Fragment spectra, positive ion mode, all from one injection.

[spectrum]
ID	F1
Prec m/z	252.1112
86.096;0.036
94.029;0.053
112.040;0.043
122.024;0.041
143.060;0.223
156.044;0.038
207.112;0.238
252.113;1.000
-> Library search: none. No confident formula. Fragments with one fitting formula: 143.060 C9H7N2+, 94.029 C5H4NO+, 86.096 C5H12N+. Commonly read as 86.096 (leucine or isoleucine immonium), though other structures fit. Retention time: 7.8 min.

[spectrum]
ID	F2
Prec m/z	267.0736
78.035;0.037
94.029;0.323 C5H4NO+
122.023;1.000 C6H4NO2+
123.027;0.054
140.034;0.157 C6H6NO3+
144.045;0.293 C9H6NO+
145.048;0.035
150.018;0.079 C7H4NO3+
164.017;0.051
166.065;0.108 C12H8N+
168.029;0.069
192.069;0.055
193.076;0.557 C13H9N2+ loss of C2H2O3
194.078;0.086
221.071;0.550 C14H9N2O+ loss of CH2O2
222.073;0.073
239.081;0.069 C14H11N2O2+ loss of CO
249.065;0.074 C15H9N2O2+ loss of H2O
267.076;0.968 C15H11N2O3+ precursor
-> [M+H]+ of C15H10N2O3; best candidate, uncertain: 6-(1H-indole-3-carbonyl)pyridine-2-carboxylic acid, O=C(O)c1cccc(C(=O)c2c[nH]c3ccccc23)n1. Likely class: Indoles and derivatives. Estimated probability 0.69. Retention time: 6.9 min.
Candidates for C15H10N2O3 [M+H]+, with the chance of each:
  69% 6-(1H-indole-3-carbonyl)pyridine-2-carboxylic acid, O=C(O)c1cccc(C(=O)c2c[nH]c3ccccc23)n1
  3% O=C(O)c1cccc(C(=O)n2ccc3ccccc32)n1 (in silico)
  28% none of these

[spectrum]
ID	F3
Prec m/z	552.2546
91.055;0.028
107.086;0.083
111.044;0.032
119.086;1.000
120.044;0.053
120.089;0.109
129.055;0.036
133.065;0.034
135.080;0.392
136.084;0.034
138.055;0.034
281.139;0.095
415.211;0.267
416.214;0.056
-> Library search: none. No confident formula. Fragments with one fitting formula: 119.086 C9H11+, 107.086 C8H11+. Retention time: 10.2 min.

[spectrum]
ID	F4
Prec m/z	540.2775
70.066;1.000 C4H8N+
71.069;0.068
118.065;0.030
130.065;0.048 C9H8N+
153.102;0.188 C8H13N2O+
181.097;0.212 C9H13N2O2+
185.071;0.062 C11H9N2O+
199.108;0.045 C9H15N2O3+
209.092;0.332 C10H13N2O3+
210.095;0.043
213.065;0.144 C12H9N2O2+
213.139;0.080 C14H17N2+
215.140;0.147 C10H19N2O3+
270.160;0.168 C16H20N3O+
271.165;0.034
278.149;0.191 C14H20N3O3+
280.145;0.041 C17H18N3O+
298.154;0.118 C17H20N3O2+
306.144;0.544 C15H20N3O4+
307.146;0.093
308.142;0.044
326.150;0.090 C18H20N3O3+
377.218;0.082 C19H29N4O4+
405.212;0.141 C20H29N4O5+
406.217;0.034
423.223;0.771 C20H31N4O6+
424.227;0.169
522.272;0.032
-> Ion C28H38N5O6+, likely [M+H]+ of C28H37N5O6; structure open. Estimated probability 0.76. Retention time: 8.4 min.

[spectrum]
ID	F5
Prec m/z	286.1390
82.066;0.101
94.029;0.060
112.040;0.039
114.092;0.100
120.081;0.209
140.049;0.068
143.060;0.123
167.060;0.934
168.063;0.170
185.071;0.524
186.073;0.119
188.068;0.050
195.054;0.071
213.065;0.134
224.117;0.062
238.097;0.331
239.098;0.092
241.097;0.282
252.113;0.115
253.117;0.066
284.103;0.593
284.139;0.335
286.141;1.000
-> The ion is C15H21NNaO3+. This ion alone may not settle the call. Much of the strong signal is not assigned to this ion. Retention time: 8.0 min.

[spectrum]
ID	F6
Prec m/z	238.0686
90.034;0.115 C6H4N+
92.049;0.074 C6H6N+
120.044;0.222 C7H6NO+
130.065;0.066 C9H8N+
146.024;1.000
147.027;0.069
148.039;0.385 C8H6NO2+ loss of C3H6O3
164.033;0.054 C8H6NO3+ from *C(=O)Nc1ccccc1C(=O)O
191.118;0.137
192.028;0.285 C9H6NO4+ loss of C2H6O
211.088;0.063
220.060;0.720 C11H10NO4+ loss of H2O
-> [M+H]+ of C11H11NO5, probably 2-[(2-ethoxy-2-oxoacetyl)amino]benzoic acid, CCOC(=O)C(=O)Nc1ccccc1C(=O)O. Likely class: Benzene and substituted derivatives. Estimated probability 0.70. Retention time: 6.7 min.
Candidates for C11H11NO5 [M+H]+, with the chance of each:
  70% 2-[(2-ethoxy-2-oxoacetyl)amino]benzoic acid, CCOC(=O)C(=O)Nc1ccccc1C(=O)O
  9% 2-(2-ethoxycarbonylanilino)-2-oxoacetic acid, CCOC(=O)c1ccccc1NC(=O)C(=O)O
  21% none of these

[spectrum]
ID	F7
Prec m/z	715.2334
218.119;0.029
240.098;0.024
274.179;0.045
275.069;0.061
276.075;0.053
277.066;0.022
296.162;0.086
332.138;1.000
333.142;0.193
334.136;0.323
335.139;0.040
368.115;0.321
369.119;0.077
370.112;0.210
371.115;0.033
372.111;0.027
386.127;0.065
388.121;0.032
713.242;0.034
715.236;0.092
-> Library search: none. Formula candidates: C27H43N2O20+ (score 0.36, explains 97%). Retention time: 10.4 min.

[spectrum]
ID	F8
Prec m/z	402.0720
111.985;0.222 C4H2NOS+
129.996;0.051 C4H4NO2S+
144.044;1.000 C9H6NO+
145.047;0.109
255.023;0.150 C13H7N2O2S+
273.033;0.183 C13H9N2O3S+
356.069;0.117 C17H14N3O4S+ loss of CH2O2
384.065;0.220 C18H14N3O5S+ loss of H2O
402.075;0.142 C18H16N3O6S+ precursor
-> Ion C18H16N3O6S+, likely [M+H]+ of C18H15N3O6S; structure open. Estimated probability 0.72. Retention time: 7.3 min.
Candidates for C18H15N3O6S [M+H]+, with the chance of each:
  18% O=C(O)CCC(NC(=O)c1csc(C(=O)c2c[nH]c3ccccc23)n1)C(=O)O (in silico)
  82% none of these

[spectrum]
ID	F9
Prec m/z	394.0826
70.066;0.029
120.044;0.068 C7H6NO+
138.055;0.044 C7H8NO2+
144.043;0.027
154.065;0.124
155.061;0.084
172.021;0.188 C10H6NS+
173.029;0.156 C10H7NS+•
180.067;0.034
186.037;0.197 C11H8NS+
213.048;1.000 C12H9N2S+
214.051;0.146
257.037;0.358 C13H9N2O2S+
258.040;0.037
-> Tentative composition C20H16N3O4S+. Estimated probability 0.69. Retention time: 8.4 min.

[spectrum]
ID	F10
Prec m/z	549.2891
144.044;0.198 C9H6NO+
188.066;0.036
286.142;1.000 C15H21NNaO3+
287.146;0.172
-> The ion is C30H42N2NaO6+. This scan alone may not settle the call. Estimated probability 0.90. Retention time: 8.0 min.

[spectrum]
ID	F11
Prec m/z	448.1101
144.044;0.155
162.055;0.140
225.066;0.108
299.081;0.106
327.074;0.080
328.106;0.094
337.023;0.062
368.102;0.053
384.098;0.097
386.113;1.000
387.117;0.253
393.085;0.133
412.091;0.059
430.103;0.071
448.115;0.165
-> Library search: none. Formula candidates: C23H18N3O7+ (score 0.68, explains 90%). If right, neutral C23H17N3O7, [M+H]+. Assuming C23H18N3O7+: peaks explained: 430.103 C23H16N3O6+, 412.091 C23H14N3O5+, 386.113 C22H16N3O4+, 384.098 C22H14N3O4+, 368.102 C22H14N3O3+, 328.106 C20H14N3O2+, 299.081 C19H11N2O2+, 225.066 C13H9N2O2+, 162.055 C9H8NO2+, 144.044 C9H6NO+. Retention time: 8.8 min.

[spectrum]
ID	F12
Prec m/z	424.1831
70.066;0.283 C4H8N+
86.097;0.116 C5H12N+
130.065;0.163 C9H8N+
144.045;0.100 C9H6NO+
150.055;0.192 C8H8NO2+
158.060;0.083 C10H8NO+
215.138;0.198 C10H19N2O3+
219.092;0.117 C15H11N2+
221.106;0.090 C15H13N2+
233.128;0.112 C13H17N2O2+
247.087;0.327 C16H11N2O+
248.089;0.060
249.100;0.090
265.097;1.000 C16H13N2O2+
266.100;0.143
275.081;0.061 C17H11N2O2+
279.135;0.070 C14H19N2O4+
287.139;0.179 C16H19N2O3+
307.128;0.330 C15H19N2O5+
309.180;0.068
315.076;0.217
341.054;0.065
343.070;0.059
361.080;0.073
378.180;0.135 C22H24N3O3+ loss of CH2O2
405.070;0.088
406.177;0.175 C23H24N3O4+ loss of H2O
424.186;0.440 C23H26N3O5+ precursor
-> Tentative composition C23H26N3O5+. Estimated probability 0.87. Retention time: 8.2 min.

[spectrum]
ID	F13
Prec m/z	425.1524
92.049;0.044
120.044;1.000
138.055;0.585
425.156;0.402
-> The ion is C22H26NaO7+. This ion alone may not settle the call. Much of the strong signal is not assigned to this ion. Retention time: 9.2 min.

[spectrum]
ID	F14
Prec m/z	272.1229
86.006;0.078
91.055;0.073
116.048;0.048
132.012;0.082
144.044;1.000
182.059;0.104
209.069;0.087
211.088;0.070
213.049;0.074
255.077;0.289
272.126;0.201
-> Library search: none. Formula candidates: C9H23NO6P+ (score 0.21, explains 47%). Fragments with one fitting formula: 91.055 C7H7+. Retention time: 7.0 min.

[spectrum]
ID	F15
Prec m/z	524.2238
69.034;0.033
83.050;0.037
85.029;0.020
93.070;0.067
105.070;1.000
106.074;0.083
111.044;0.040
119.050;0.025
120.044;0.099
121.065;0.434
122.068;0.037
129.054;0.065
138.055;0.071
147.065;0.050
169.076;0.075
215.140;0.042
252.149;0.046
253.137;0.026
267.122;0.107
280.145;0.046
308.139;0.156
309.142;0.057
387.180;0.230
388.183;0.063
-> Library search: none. No confident formula. Fragments with one fitting formula: 138.055 C7H8NO2+, 121.065 C8H9O+, 105.070 C8H9+, 93.070 C7H9+. Retention time: 9.1 min.

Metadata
Organism or sample type: Burkholderia
MS platform: impact
Time: 48 h
Medium: LB
Extract: ethyl acetate
Data set: Burkholderia trimethoprim LB
